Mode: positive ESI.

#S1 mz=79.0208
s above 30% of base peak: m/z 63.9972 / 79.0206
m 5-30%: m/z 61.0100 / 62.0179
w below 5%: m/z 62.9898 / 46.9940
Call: Best structure, with high confidence: Dimethyl sulfoxide, C[S+](C)[O-] (C2H6OS, [M+H]+). It comes off at 1799 s.
Structure candidates for C2H6OS [M+H]+, most likely first: Dimethyl sulfoxide, C[S+](C)[O-]: 0.90; not listed: 0.10
Fragment ions: 61.0100 C2H5S+; 79.0206 precursor

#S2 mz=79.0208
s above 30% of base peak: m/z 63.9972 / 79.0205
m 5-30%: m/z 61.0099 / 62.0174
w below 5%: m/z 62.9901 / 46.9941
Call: [M+H]+ of C2H6OS, probably Dimethyl sulfoxide, C[S+](C)[O-]. It comes off at 1799 s.
Structure candidates for C2H6OS [M+H]+, most likely first: Dimethyl sulfoxide, C[S+](C)[O-]: 0.78; not listed: 0.22
Fragment ions: 61.0099 C2H5S+; 79.0205 precursor

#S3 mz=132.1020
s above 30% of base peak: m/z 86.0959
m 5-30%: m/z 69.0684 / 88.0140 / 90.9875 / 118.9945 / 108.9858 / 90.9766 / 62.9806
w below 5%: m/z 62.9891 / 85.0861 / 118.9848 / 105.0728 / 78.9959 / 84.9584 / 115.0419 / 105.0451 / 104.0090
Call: [M+H]+ of C6H13NO2; a weak lead is Leucine, CC(C)CC(N)C(=O)O or something close to it. This scan alone may not settle the call. It comes off at 1794 s.
Structure candidates for C6H13NO2 [M+H]+, most likely first: Leucine, CC(C)CC(N)C(=O)O: 0.58; Isoleucine, CCC(C)C(N)C(=O)O: 0.11; not listed: 0.31
Fragment ions: 86.0959 C5H12N+

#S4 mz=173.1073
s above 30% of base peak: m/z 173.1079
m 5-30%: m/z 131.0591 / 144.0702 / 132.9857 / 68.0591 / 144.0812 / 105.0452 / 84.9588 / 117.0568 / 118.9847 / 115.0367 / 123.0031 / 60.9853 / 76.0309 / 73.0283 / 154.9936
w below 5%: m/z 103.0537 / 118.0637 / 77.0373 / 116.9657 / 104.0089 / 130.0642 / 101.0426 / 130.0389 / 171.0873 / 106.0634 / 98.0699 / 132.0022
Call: Ion formula probably C11H13N2+. It comes off at 1793 s.

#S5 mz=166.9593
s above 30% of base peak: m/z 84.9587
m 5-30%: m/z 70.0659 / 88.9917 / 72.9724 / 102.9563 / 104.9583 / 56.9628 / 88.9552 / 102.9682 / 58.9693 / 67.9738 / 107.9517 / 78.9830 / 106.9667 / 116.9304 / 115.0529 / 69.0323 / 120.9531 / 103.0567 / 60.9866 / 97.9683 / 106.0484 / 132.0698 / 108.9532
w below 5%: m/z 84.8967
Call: Reads as inorganic or metal-containing ion. It comes off at 1787 s.

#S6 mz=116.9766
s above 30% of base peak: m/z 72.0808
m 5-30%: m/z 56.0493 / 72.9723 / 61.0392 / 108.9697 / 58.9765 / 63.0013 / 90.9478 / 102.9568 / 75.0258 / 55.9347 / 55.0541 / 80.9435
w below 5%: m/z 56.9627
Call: Formula: undetermined. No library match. It comes off at 1787 s.

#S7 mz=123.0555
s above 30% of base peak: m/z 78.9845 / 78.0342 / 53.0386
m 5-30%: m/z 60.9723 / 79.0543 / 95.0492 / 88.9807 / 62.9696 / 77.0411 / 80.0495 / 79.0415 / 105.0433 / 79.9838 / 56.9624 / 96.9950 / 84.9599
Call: Composition C6H7N2O+; not identified further. Some main peaks are unassigned, so the spectrum may be mixed. It comes off at 1789 s.

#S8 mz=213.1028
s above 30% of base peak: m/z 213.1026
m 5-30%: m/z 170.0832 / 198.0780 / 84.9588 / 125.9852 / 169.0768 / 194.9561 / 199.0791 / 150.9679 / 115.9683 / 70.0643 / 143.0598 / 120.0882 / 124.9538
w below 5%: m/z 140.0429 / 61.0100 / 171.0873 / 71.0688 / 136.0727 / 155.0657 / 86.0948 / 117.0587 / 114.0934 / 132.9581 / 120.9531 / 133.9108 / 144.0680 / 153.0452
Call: Ion C13H13N2O+, likely [M+H]+ of C13H12N2O; structure open. It comes off at 1792 s.

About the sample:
Source: Pseudomonas aeruginosa
Instrument: timsTOF Pro
Preparation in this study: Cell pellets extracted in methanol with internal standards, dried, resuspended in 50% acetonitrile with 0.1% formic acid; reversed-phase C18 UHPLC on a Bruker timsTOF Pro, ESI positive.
This injection: medium: LB medium; method: reversed-phase C18 LC-MS, ESI positive, timsTOF Pro; material: bacterial cell pellet; strain: isolate F2030; time: grown to OD600 about 2; extract: methanol
Study: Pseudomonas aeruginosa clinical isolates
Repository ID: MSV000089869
